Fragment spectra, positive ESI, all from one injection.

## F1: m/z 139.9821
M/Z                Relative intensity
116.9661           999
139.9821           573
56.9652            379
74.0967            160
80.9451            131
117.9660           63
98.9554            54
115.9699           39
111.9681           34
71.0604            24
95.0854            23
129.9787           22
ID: Likely inorganic or metal-containing ion. tR 131 s.

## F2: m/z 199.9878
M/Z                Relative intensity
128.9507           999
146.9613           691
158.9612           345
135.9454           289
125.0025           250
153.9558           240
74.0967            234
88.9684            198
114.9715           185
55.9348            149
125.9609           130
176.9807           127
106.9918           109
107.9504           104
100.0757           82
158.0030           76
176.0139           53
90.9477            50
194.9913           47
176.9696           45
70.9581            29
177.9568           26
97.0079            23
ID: Likely inorganic or metal-containing ion. tR 131 s.

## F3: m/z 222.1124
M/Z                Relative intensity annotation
222.1127           999                precursor
178.1226           564                C11H16NO+
58.0656            529                C3H8N+
119.0492           485                C8H7O+
199.9960           261
91.0541            232                C7H7+
163.0389           224                C9H7O3+
135.0440           184                C8H7O2+
176.9806           178
163.0751           135                C10H11O2+
90.9764            47
154.9894           45
59.0733            44
198.9769           42
60.0811            36                 C3H10N+
80.9279            30
55.0361            29
ID: Ion formula probably C12H16NO3+. tR 131 s.

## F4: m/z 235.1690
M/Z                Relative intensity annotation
235.1690           999                precursor
179.1067           289                C11H15O2+
57.0705            68                 C4H9+
84.9600            45
177.0562           42
150.1007           33
198.0089           28
89.0014            28
ID: [M+H]+ of C15H22O2; best candidate, uncertain: 3,5-Ditert-butyl-4-hydroxybenzaldehyde, CC(C)(C)c1cc(C=O)cc(C(C)(C)C)c1O. tR 132 s.
Possible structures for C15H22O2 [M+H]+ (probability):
3,5-Ditert-butyl-4-hydroxybenzaldehyde, CC(C)(C)c1cc(C=O)cc(C(C)(C)C)c1O, p=0.66
3,5-Di-tert-butylsalicylaldehyde, CC(C)(C)c1cc(C=O)c(O)c(C(C)(C)C)c1, p=0.19
3,5-Di-tert-butylbenzoic acid, CC(C)(C)c1cc(C(=O)O)cc(C(C)(C)C)c1, p=0.03
other, p=0.12

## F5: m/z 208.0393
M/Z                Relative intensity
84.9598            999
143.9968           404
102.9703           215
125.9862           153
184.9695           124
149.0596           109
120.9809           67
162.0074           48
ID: Reads as calcium adduct ion (CaC7H10N3O2+). tR 133 s.

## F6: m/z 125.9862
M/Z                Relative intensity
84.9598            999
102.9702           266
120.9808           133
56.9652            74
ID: Reads as calcium adduct ion (CaC3H4NO2+). tR 134 s.

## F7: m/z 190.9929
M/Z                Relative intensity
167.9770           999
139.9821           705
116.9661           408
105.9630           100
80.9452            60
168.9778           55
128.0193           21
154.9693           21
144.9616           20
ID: Likely inorganic or metal-containing ion. tR 134 s.

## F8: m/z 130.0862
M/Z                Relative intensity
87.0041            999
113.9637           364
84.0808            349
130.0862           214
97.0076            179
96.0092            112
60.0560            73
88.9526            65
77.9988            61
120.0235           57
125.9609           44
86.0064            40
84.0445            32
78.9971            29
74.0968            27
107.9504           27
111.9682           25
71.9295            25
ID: Likely formula C6H11NO2 ([M+H]+, ion C6H12NO2+). Much of the strong signal is not assigned to this ion. tR 135 s.

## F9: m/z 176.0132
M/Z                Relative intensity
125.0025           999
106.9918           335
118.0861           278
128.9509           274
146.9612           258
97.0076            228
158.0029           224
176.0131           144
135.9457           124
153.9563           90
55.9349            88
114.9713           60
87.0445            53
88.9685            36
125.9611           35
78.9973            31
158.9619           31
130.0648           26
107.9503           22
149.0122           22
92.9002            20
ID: Neutral losses: H2O to 158.0029. Tentative formulas, best first: C4H6N3O3S+ (43% of fragment height). tR 135 s.

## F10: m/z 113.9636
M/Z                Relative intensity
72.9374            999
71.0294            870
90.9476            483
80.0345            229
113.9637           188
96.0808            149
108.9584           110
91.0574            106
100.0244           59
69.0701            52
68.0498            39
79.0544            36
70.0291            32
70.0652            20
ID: Reads as iron adduct ion (FeC2H4NO+). tR 143 s.

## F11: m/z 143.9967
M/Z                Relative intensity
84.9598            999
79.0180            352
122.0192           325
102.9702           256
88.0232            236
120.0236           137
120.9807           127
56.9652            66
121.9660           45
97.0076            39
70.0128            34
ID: Likely inorganic or metal-containing ion. This scan alone may not settle the call. tR 144 s.

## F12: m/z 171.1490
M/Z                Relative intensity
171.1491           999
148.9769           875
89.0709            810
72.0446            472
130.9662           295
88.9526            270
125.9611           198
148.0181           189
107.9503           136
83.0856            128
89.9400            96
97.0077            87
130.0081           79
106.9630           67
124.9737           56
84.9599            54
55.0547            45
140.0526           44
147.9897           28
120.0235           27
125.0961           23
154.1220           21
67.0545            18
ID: Ion formula probably C9H19N2O+. tR 145 s.

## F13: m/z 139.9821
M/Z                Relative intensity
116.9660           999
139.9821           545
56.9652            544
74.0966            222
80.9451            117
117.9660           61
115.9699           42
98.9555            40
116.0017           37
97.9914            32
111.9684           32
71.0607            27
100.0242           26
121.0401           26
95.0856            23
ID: Likely inorganic or metal-containing ion. tR 146 s.

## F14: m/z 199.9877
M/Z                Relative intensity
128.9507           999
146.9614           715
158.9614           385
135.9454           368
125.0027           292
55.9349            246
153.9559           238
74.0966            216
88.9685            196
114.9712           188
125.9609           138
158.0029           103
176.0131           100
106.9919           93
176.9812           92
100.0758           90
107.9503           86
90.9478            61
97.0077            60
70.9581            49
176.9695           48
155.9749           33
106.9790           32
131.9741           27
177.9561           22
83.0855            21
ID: Likely inorganic or metal-containing ion. tR 146 s.

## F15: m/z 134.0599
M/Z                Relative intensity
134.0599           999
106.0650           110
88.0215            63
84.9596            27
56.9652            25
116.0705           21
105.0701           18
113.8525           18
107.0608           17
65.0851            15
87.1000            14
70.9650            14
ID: Likely formula C8H7NO ([M+H]+, ion C8H8NO+). tR 147 s.

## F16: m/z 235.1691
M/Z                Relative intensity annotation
235.1693           999                precursor
179.1065           245                C11H15O2+
57.0703            175                C4H9+
177.0548           58
170.9590           40
ID: [M+H]+ of C15H22O2; best candidate, uncertain: 3,5-Ditert-butyl-4-hydroxybenzaldehyde, CC(C)(C)c1cc(C=O)cc(C(C)(C)C)c1O. tR 147 s.
Possible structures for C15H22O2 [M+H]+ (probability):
3,5-Ditert-butyl-4-hydroxybenzaldehyde, CC(C)(C)c1cc(C=O)cc(C(C)(C)C)c1O, p=0.69
3,5-Di-tert-butylsalicylaldehyde, CC(C)(C)c1cc(C=O)c(O)c(C(C)(C)C)c1, p=0.19
3,5-Di-tert-butylbenzoic acid, CC(C)(C)c1cc(C(=O)O)cc(C(C)(C)C)c1, p=0.03
other, p=0.09

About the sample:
MS platform: Q Exactive
Study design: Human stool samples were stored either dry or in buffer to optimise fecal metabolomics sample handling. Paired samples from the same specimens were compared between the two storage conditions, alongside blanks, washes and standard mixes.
Run type: blank
Method: C18 RP UHPLC positive, Q Exactive
Project: Neurogerm Core buffer-stored samples.
Keywords: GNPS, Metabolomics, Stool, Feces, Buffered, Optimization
